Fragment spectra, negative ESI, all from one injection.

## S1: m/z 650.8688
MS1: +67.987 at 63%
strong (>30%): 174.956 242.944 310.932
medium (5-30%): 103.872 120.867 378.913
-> Likely inorganic or metal-containing ion. A better scan would help confirm this. Estimated probability 0.78. tR 344 s. Collision energy 25.

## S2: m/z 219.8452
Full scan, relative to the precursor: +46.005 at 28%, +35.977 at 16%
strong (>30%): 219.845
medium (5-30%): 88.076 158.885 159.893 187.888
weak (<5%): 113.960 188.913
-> Likely inorganic or metal-containing ion. Estimated probability 0.80. tR 344 s. Collision energy 25.

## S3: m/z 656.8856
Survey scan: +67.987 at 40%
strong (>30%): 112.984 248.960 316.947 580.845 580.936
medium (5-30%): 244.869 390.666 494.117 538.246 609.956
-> Likely inorganic or metal-containing ion. Estimated probability 0.65. tR 344 s. Collision energy 25.

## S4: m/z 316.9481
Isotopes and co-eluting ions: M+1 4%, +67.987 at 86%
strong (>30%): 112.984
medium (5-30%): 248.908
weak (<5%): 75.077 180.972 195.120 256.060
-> Likely inorganic or metal-containing ion. Estimated probability 0.80. tR 345 s. Collision energy 25.

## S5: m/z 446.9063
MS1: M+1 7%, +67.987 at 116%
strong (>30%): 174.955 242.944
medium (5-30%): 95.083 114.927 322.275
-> Likely inorganic or metal-containing ion. Estimated probability 0.65. tR 345 s. Collision energy 25.

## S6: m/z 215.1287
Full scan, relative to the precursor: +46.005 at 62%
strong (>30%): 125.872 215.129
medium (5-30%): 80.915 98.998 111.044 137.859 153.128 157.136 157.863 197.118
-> Likely formula C11H20O4 ([M-H]-, ion C11H19O4-). tR 345 s. Collision energy 25.

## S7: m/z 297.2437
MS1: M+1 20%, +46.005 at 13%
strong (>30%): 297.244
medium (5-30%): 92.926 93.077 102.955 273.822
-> The ion is C18H33O3-. tR 345 s. Collision energy 25.

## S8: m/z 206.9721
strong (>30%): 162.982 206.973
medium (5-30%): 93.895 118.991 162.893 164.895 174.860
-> Likely inorganic or metal-containing ion. Estimated probability 0.80. tR 346 s. Collision energy 25.

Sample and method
Mass spectrometer: Thermo Q Exactive Orbitrap
Preparation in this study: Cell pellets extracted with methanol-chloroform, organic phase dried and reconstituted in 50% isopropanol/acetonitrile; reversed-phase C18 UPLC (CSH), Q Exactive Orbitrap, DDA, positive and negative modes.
Run type: pooled QC
Method: negative ion mode
Run details: material: Renal cancer cells (RCC4); chromatography: Reversed phase; ACQUITY UPLC CSH C18 (150 x 2.1mm,1.7um)
Project: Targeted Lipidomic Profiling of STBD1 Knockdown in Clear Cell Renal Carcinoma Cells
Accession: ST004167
